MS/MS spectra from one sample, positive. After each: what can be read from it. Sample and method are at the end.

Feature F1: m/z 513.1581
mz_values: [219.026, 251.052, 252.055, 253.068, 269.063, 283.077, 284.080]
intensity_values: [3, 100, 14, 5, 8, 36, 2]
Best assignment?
Formula candidates: C21H30NaO13+ (100% of fragment height). Retention time: 1.1 min.

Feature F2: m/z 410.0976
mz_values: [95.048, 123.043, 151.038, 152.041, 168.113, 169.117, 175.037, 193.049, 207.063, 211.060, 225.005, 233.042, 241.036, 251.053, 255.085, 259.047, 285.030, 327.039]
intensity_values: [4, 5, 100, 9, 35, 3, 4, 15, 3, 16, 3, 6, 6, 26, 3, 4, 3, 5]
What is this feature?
Formula candidates: C20H16N3O7+ (92% of fragment height). Retention time: 2.3 min.

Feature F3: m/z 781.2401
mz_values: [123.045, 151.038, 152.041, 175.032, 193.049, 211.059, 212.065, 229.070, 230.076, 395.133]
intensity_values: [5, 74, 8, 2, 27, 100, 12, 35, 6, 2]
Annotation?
Best ion formula, uncertain: C32H45O22+. Confidence 0.70. Retention time: 2.4 min.
Peak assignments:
  123.045 C7H7O2+
  151.038 C8H7O3+
  193.049 C10H9O4+
  211.059 C10H11O5+
  229.070 C10H13O6+
Possible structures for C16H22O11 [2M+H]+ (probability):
  Secologanoside 7-methyl ester, C=CC1C(OC2OC(CO)C(O)C(O)C2O)OC=C(C(=O)O)C1CC(=O)O, p=0.14
  other, p=0.86

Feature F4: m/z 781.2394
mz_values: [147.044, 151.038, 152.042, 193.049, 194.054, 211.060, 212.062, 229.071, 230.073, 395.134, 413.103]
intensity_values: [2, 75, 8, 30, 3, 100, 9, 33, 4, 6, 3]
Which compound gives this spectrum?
Best ion formula, uncertain: C32H45O22+. Confidence 0.70. Retention time: 2.4 min.
Peak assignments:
  151.038 C8H7O3+
  193.049 C10H9O4+
  211.060 C10H11O5+
  229.071 C10H13O6+
  395.134 C19H23O9+
Possible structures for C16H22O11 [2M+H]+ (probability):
  Secologanoside 7-methyl ester, C=CC1C(OC2OC(CO)C(O)C(O)C2O)OC=C(C(=O)O)C1CC(=O)O, p=0.14
  other, p=0.86

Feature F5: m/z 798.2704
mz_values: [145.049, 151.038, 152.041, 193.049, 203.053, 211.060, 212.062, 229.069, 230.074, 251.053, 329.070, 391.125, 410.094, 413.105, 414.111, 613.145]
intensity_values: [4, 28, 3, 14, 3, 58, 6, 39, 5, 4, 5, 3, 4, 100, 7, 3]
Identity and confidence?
Likely formula C16H22O11 ([2M+NH4]+, ion C32H48NO22+). This ion alone may not settle the call. Confidence 0.81. Retention time: 2.4 min.
Peak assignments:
  151.038 C8H7O3+
  193.049 C10H9O4+
  211.060 C10H11O5+
  229.069 C10H13O6+
  251.053 C12H11O6+
  329.070 C10H17O12+
  413.105 C18H21O11+

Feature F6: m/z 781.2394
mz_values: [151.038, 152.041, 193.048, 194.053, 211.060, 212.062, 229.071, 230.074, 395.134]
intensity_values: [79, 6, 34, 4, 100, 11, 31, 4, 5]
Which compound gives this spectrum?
Best ion formula, uncertain: C32H45O22+. Confidence 0.70. Retention time: 2.5 min.
Peak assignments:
  151.038 C8H7O3+
  193.048 C10H9O4+
  211.060 C10H11O5+
  229.071 C10H13O6+
  395.134 C19H23O9+
Possible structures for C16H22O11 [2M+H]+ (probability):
  Secologanoside 7-methyl ester, C=CC1C(OC2OC(CO)C(O)C(O)C2O)OC=C(C(=O)O)C1CC(=O)O, p=0.14
  other, p=0.86

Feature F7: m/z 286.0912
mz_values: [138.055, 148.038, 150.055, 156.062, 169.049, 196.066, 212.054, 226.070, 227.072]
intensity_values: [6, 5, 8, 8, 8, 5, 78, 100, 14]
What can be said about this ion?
Formula candidates: C12H16NO7+ (77% of fragment height). If right, neutral C12H15NO7, [M+H]+. If C12H16NO7+: fragment formulas: 226.070 C10H12NO5+, 212.054 C9H10NO5+, 169.049 C8H9O4+, 150.055 C8H8NO2+, 148.038 C8H6NO2+, 138.055 C7H8NO2+. Precursor loses C2H4O2 to 226.070. Retention time: 3.0 min.

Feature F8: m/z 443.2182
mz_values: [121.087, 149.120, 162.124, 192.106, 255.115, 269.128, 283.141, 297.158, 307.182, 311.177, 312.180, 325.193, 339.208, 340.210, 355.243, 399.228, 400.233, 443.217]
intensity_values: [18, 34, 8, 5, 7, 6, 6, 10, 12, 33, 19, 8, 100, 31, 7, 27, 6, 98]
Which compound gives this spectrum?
Best ion formula, uncertain: C24H31N2O6+. Confidence 0.54. Retention time: 3.3 min.
Peak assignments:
  149.120 C10H15N+•
  269.128 C16H17N2O2+ loss of C8H14O4
  297.158 C18H21N2O2+ loss of C6H10O4
  312.180 C16H26NO5+ loss of C8H5NO
  339.208 C21H27N2O2+ loss of C3H4O4
  399.228 C23H31N2O4+ loss of CO2
  443.217 precursor

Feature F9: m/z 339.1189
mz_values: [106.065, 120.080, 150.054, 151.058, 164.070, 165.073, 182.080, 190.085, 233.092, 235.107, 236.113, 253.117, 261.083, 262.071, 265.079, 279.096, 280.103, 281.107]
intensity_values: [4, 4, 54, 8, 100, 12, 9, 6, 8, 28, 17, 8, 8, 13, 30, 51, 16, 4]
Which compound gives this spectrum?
Likely formula C15H18N2O7 ([M+H]+, ion C15H19N2O7+). Confidence 0.84. Retention time: 3.5 min.
Peak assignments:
  106.065 C7H8N+
  120.080 C8H10N+
  150.054 C8H8NO2+ loss of C7H11NO5
  164.070 C9H10NO2+ loss of C6H9NO5
  182.080 C9H12NO3+ loss of C6H7NO4
  190.085 C11H12NO2+ loss of C4H7NO5
  233.092 C12H13N2O3+ loss of C3H6O4
  235.107 C12H15N2O3+ loss of C3H4O4
  253.117 C12H17N2O4+ loss of C3H2O3
  262.071 C13H12NO5+ loss of C2H7NO2
  279.096 C13H15N2O5+ loss of C2H4O2
  280.103 C13H16N2O5+•

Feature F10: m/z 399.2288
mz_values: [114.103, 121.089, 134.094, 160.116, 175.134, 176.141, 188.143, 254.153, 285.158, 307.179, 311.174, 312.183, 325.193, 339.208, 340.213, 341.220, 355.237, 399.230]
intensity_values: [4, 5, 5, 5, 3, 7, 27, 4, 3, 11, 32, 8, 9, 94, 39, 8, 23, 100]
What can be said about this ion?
Likely formula C23H30N2O4 ([M+H]+, ion C23H31N2O4+). Confidence 0.83. Retention time: 3.6 min.
Peak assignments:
  188.143 C13H18N+
  307.179 C20H23N2O+ loss of C3H8O3
  311.174 C19H23N2O2+ loss of C4H8O2
  341.220 C21H29N2O2+ loss of C2H2O2
  355.237 C22H31N2O2+ loss of CO2
  399.230 precursor
Possible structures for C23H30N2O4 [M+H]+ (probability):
  CCC12CCCN3CCC4(c5ccccc5N(OC(C)=O)C4C(C(=O)OC)C1)C32, p=0.28
  other, p=0.72

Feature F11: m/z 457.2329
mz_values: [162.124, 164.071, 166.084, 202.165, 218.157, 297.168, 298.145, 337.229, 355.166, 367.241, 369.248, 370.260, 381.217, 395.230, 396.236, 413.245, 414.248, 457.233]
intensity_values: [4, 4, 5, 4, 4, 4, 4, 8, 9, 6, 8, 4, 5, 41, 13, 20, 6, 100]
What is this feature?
Best ion formula, uncertain: C25H33N2O6+. This scan alone may not settle the call. Confidence 0.78. Retention time: 3.9 min.
Peak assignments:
  164.071 C9H10NO2+
  297.168 C16H25O5+ loss of C9H8N2O
  337.229 C22H29N2O+ loss of C3H4O5
  355.166 C20H23N2O4+ loss of C5H10O2
  381.217 C23H29N2O3+ loss of C2H4O3
  395.230 C24H31N2O3+ loss of CH2O3
  457.233 precursor

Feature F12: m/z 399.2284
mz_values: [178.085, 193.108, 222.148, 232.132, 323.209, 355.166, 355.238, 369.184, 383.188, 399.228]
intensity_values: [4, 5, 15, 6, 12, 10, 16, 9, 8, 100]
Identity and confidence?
Best ion formula, uncertain: C23H31N2O4+. Confidence 0.82. Retention time: 4.3 min.
Peak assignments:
  178.085 C10H12NO2+
  222.148 C13H20NO2+ loss of C10H11NO2
  232.132 C14H18NO2+ loss of C9H13NO2
  323.209 C21H27N2O+ loss of C2H4O3
  355.166 C20H23N2O4+ loss of C3H8
  355.238 C22H31N2O2+ loss of CO2
  399.228 precursor
Possible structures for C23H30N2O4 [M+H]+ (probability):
  Penicolinate B, COC(=O)c1ccc(CCCCCCCCCCc2ccc(C(=O)O)nc2)cn1, p=0.16
  other, p=0.84

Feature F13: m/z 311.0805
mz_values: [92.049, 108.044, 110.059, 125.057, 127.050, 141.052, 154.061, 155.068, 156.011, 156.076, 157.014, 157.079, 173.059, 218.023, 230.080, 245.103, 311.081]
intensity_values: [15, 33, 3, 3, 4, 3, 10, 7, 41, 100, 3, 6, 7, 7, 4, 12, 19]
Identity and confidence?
Likely Sulfadimethoxine, COc1cc(NS(=O)(=O)c2ccc(N)cc2)nc(OC)n1 (C12H14N4O4S, [M+H]+). Confidence 0.79. Retention time: 4.4 min.
Peak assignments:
  92.049 C6H6N+ (piece *c1ccc(N)cc1)
  108.044 C6H6NO+
  154.061 C6H8N3O2+ (piece *Nc1cc(OC)nc(OC)n1)
  156.011 C6H6NO2S+ (piece *S(=O)(=O)c1ccc(N)cc1)
  156.076 C6H10N3O2+ (piece *Nc1cc(OC)nc(OC)n1)
  218.023 C6H8N3O4S+ (piece *S(=O)(=O)Nc1cc(OC)nc(OC)n1)
  245.103 C12H13N4O2+ loss of H2O2S
  311.081 precursor
Possible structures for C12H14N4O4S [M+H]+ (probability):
  Sulfadimethoxine, COc1cc(NS(=O)(=O)c2ccc(N)cc2)nc(OC)n1, p=0.79
  sulphamoprine, COc1cc(OC)nc(NS(=O)(=O)c2ccc(N)cc2)n1, p=0.09
  Sulfadoxine, COc1ncnc(NS(=O)(=O)c2ccc(N)cc2)c1OC, p=0.05
  other, p=0.07

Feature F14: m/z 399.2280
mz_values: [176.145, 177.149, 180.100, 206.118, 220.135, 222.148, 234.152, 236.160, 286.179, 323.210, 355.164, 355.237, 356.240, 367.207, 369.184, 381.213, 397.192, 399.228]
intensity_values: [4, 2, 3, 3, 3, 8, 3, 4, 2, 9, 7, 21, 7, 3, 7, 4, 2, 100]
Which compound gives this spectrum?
Best ion formula, uncertain: C23H31N2O4+. Confidence 0.57. Retention time: 4.4 min.
Peak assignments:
  177.149 C9H21O3+
  180.100 C10H14NO2+
  206.118 C12H16NO2+ loss of C11H15NO2
  222.148 C13H20NO2+ loss of C10H11NO2
  286.179 C18H24NO2+ loss of C5H7NO2
  323.210 C21H27N2O+ loss of C2H4O3
  355.164 C20H23N2O4+ loss of C3H8
  355.237 C22H31N2O2+ loss of CO2
  399.228 precursor
Possible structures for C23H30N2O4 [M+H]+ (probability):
  Penicolinate B, COC(=O)c1ccc(CCCCCCCCCCc2ccc(C(=O)O)nc2)cn1, p=0.29
  other, p=0.71

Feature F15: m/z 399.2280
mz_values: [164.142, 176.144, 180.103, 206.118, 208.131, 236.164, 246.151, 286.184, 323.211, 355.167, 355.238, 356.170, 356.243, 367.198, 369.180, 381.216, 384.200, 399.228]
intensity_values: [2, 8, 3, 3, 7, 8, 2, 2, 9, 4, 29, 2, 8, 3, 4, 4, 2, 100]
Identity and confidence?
Likely formula C23H30N2O4 ([M+H]+, ion C23H31N2O4+). Confidence 0.81. Retention time: 4.4 min.
Peak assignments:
  164.142 C11H18N+
  176.144 C12H18N+
  180.103 C10H14NO2+
  206.118 C12H16NO2+ loss of C11H15NO2
  236.164 C14H22NO2+ loss of C9H9NO2
  323.211 C21H27N2O+ loss of C2H4O3
  355.167 C20H23N2O4+ loss of C3H8
  355.238 C22H31N2O2+ loss of CO2
  369.180 C21H25N2O4+ loss of C2H6
  381.216 C23H29N2O3+ loss of H2O
  399.228 precursor

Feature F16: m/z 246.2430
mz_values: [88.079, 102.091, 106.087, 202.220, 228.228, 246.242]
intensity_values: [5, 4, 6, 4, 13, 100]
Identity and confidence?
Ion formula C14H32NO2+; adduct and structure open. This scan alone may not settle the call. Retention time: 5.0 min.

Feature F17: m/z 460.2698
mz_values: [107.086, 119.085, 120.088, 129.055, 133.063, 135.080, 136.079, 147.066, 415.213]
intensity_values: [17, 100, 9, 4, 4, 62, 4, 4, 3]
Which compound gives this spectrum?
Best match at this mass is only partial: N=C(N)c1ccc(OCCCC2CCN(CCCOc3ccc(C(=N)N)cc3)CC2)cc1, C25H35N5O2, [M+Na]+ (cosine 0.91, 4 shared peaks). Low-mass fragments fit 119.085 C9H11+, 107.086 C8H11+. Retention time: 6.3 min.

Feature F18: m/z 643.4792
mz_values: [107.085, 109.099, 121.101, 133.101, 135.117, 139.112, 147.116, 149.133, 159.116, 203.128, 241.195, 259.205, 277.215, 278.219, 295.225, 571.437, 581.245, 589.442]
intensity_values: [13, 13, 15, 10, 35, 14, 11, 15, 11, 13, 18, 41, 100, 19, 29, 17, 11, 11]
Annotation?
Best ion formula, uncertain: C36H67O9+. Confidence 0.78. Retention time: 6.6 min.
Peak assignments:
  107.085 C8H11+
  121.101 C9H13+
  133.101 C10H13+
  135.117 C10H15+
  139.112 C9H15O+
  147.116 C11H15+
  149.133 C11H17+
  159.116 C12H15+
  203.128 C10H19O4+
  241.195 C18H25+
  259.205 C18H27O+
  277.215 C18H29O2+
  295.225 C18H31O3+
  571.437 C36H59O5+ loss of H8O4
  589.442 C36H61O6+ loss of 3 H2O

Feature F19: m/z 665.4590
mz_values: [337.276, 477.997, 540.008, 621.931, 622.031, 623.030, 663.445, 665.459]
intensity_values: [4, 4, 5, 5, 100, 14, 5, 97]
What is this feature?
Best ion formula, uncertain: C36H66NaO9+. This ion alone may not settle the call. Much of the strong signal is not assigned to this ion. Retention time: 6.6 min.

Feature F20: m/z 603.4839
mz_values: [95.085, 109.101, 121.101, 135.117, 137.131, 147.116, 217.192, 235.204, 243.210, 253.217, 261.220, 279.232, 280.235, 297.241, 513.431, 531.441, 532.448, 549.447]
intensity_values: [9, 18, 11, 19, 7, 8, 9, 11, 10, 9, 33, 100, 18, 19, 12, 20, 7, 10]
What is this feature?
Likely formula C34H66O8 ([M+H]+, ion C34H67O8+). Confidence 0.77. Retention time: 7.1 min.
Peak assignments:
  95.085 C7H11+
  109.101 C8H13+
  121.101 C9H13+
  135.117 C10H15+
  147.116 C11H15+
  235.204 C16H27O+
  243.210 C18H27+
  261.220 C18H29O+
  279.232 C18H31O2+
  297.241 C18H33O3+
  513.431 C34H57O3+ loss of H10O5
  531.441 C34H59O4+ loss of H8O4
  549.447 C34H61O5+ loss of 3 H2O

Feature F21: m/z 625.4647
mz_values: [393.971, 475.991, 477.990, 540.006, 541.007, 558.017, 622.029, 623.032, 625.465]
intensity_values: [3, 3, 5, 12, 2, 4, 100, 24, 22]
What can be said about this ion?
Best ion formula, uncertain: C34H66NaO8+. This ion alone may not settle the call. Much of the strong signal is not assigned to this ion. Retention time: 7.2 min.

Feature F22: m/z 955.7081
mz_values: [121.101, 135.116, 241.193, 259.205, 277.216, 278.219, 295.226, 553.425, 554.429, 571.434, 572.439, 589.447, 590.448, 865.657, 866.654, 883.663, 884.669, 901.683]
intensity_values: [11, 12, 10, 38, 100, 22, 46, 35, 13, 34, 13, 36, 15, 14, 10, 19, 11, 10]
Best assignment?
Low-mass fragments fit 135.116 C10H15+, 121.101 C9H13+. Retention time: 7.7 min.

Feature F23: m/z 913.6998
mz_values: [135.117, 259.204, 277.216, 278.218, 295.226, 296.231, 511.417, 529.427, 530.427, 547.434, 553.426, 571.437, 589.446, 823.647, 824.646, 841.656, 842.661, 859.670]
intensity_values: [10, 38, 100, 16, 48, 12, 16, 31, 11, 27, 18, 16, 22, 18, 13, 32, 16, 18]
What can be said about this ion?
Low-mass fragments fit 135.117 C10H15+. Retention time: 8.0 min.

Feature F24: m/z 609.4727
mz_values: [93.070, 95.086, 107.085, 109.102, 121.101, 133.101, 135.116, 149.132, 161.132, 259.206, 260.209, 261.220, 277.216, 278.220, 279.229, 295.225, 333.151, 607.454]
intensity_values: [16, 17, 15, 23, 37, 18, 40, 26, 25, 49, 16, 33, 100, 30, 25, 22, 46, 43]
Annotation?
Low-mass fragments fit 161.132 C12H17+, 149.132 C11H17+, 135.116 C10H15+, 133.101 C10H13+, 121.101 C9H13+, 109.102 C8H13+, 107.085 C8H11+, 95.086 C7H11+, 93.070 C7H9+. Retention time: 8.2 min.

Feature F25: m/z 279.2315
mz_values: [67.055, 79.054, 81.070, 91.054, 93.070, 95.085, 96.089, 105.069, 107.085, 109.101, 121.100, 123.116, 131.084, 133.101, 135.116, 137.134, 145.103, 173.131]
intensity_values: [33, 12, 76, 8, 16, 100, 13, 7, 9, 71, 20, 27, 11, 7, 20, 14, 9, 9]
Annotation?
Probably FA 18:3, C18H30O2, as [M+H]+. Confidence 0.82. Retention time: 8.2 min.
Peak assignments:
  67.055 C5H7+
  79.054 C6H7+
  81.070 C6H9+ loss of C12H22O2
  91.054 C7H7+ loss of C11H24O2
  93.070 C7H9+ loss of C11H22O2
  95.085 C7H11+ loss of C11H20O2
  105.069 C8H9+ loss of C10H22O2
  107.085 C8H11+ loss of C10H20O2
  109.101 C8H13+ loss of C10H18O2
  121.100 C9H13+ loss of C9H18O2
  123.116 C9H15+ loss of C9H16O2
  133.101 C10H13+ loss of C8H18O2
  135.116 C10H15+ loss of C8H16O2

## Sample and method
Source given for the study: food metagenome
Instrument: maXis
Study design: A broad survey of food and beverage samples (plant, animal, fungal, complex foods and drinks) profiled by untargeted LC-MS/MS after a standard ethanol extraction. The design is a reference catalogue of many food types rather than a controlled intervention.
Food category: food_source_plant
Material: Olives_green
Extract: ethanol-water (19:1)
Method: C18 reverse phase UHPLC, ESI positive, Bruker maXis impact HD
Setting: solid material, frozen
Project: GFOP - Food - Beverage - Data set 1
